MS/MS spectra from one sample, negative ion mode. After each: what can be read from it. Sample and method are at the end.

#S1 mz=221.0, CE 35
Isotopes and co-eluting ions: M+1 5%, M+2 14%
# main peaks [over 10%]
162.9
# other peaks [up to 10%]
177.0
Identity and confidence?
Tentatively 2,4-Dichlorophenoxyacetic acid, O=C(O)COc1ccc(Cl)cc1Cl (C8H6Cl2O3, [M-H]-). Likely class: Benzene and substituted derivatives. The selected precursor is its M+2 isotope peak. Estimated probability 0.62. Elutes at 279 s.

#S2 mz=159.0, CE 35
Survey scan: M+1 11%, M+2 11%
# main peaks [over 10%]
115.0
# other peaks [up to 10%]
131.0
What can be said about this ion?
Reads as inorganic or metal-containing ion. This scan alone may not settle the call. Estimated probability 0.78. Elutes at 281 s.

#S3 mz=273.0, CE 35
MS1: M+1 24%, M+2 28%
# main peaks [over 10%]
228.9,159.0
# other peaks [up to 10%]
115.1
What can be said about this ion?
Reads as inorganic or metal-containing ion. Estimated probability 0.80. Elutes at 294 s.

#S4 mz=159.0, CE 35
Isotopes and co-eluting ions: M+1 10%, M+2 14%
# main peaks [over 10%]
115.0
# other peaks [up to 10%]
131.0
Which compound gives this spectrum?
Reads as inorganic or metal-containing ion. This scan alone may not settle the call. Estimated probability 0.78. Elutes at 284 s.

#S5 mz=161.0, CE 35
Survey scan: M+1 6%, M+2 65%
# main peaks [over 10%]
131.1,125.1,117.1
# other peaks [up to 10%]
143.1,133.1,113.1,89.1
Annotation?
The ion is C6H3Cl2O-. Possibly formed in the source. Elutes at 280 s.

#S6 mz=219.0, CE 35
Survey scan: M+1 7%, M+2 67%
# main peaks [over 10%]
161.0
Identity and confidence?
Tentatively 2,4-Dichlorophenoxyacetic acid, O=C(O)COc1ccc(Cl)cc1Cl (C8H6Cl2O3, [M-H]-). Elutes at 279 s.

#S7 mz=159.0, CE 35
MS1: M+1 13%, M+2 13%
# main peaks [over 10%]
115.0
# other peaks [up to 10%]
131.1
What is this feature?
Reads as inorganic or metal-containing ion. This scan alone may not settle the call. Estimated probability 0.78. Elutes at 292 s.

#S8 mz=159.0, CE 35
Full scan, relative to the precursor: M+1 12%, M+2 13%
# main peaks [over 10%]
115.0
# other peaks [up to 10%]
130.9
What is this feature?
Reads as inorganic or metal-containing ion. This scan alone may not settle the call. Estimated probability 0.78. Elutes at 294 s.

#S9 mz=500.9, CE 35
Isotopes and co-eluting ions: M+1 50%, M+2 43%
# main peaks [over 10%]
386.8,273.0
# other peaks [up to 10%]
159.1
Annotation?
Reads as inorganic or metal-containing ion. This scan alone may not settle the call. Estimated probability 0.78. Elutes at 294 s.

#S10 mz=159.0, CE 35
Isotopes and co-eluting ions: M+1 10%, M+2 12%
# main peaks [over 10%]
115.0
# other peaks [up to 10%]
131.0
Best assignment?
Reads as inorganic or metal-containing ion. This scan alone may not settle the call. Estimated probability 0.78. Elutes at 279 s.

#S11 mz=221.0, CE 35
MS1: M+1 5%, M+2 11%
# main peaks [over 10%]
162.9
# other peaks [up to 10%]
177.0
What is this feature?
The ion is C8H5Cl2O3-. The selected precursor is its M+2 isotope peak. Elutes at 277 s.

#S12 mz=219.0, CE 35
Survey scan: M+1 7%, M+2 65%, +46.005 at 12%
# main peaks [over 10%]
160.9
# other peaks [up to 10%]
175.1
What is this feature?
Best ion formula, uncertain: C8H5Cl2O3-. Elutes at 283 s.

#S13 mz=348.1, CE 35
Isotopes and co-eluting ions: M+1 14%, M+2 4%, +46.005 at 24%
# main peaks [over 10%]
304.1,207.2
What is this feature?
Best ion formula, uncertain: C16H18N3O4S-. This scan alone may not settle the call. Elutes at 283 s.

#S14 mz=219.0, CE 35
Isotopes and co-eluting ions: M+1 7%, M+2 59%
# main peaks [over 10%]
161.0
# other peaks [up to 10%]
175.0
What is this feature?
Tentatively 2,4-Dichlorophenoxyacetic acid, O=C(O)COc1ccc(Cl)cc1Cl (C8H6Cl2O3, [M-H]-). Elutes at 281 s.

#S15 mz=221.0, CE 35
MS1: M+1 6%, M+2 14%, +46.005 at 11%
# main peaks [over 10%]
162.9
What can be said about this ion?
The ion is C8H5Cl2O3-. The selected precursor is its M+2 isotope peak. Elutes at 281 s.

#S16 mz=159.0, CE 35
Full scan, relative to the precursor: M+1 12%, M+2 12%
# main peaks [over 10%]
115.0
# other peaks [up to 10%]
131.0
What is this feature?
Reads as inorganic or metal-containing ion. This scan alone may not settle the call. Estimated probability 0.78. Elutes at 291 s.

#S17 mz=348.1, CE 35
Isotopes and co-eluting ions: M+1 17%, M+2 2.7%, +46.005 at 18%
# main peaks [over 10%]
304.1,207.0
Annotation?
Tentatively Ampicillin, CC1(C)SC2C(NC(=O)C(N)c3ccccc3)C(=O)N2C1C(=O)O or a related isomer (C16H19N3O4S, [M-H]-). This scan alone may not settle the call. Estimated probability 0.56. Elutes at 279 s.
Possible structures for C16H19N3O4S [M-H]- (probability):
  0.56 Ampicillin, CC1(C)SC2C(NC(=O)C(N)c3ccccc3)C(=O)N2C1C(=O)O
  0.06 CC1(C)SC2CN(NC(=O)Cc3ccccc3)C(=O)N2C1C(=O)O
  0.06 Penicillin T, CC1(C)SC2C(NC(=O)Cc3ccc(N)cc3)C(=O)N2C1C(=O)O
  0.04 cephradine, CC1=C(C(=O)O)N2C(=O)C(NC(=O)C(N)C3=CCC=CC3)C2SC1
  0.28 not listed

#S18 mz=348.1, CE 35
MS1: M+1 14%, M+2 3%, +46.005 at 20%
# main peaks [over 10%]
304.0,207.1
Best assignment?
Best ion formula, uncertain: C16H18N3O4S-. This scan alone may not settle the call. Elutes at 280 s.

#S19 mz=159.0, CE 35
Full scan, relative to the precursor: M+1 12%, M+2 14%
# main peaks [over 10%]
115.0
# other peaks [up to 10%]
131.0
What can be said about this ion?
Reads as inorganic or metal-containing ion. This scan alone may not settle the call. Estimated probability 0.78. Elutes at 287 s.

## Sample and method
Listed for the study as a whole: Jatropha curcas, blank sample
MS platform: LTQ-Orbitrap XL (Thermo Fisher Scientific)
This injection: isolate: KDRI2022_SE15_JC0004; organism: Jatropha curcas; tissue: fruit; dev stage: stage 4
Project: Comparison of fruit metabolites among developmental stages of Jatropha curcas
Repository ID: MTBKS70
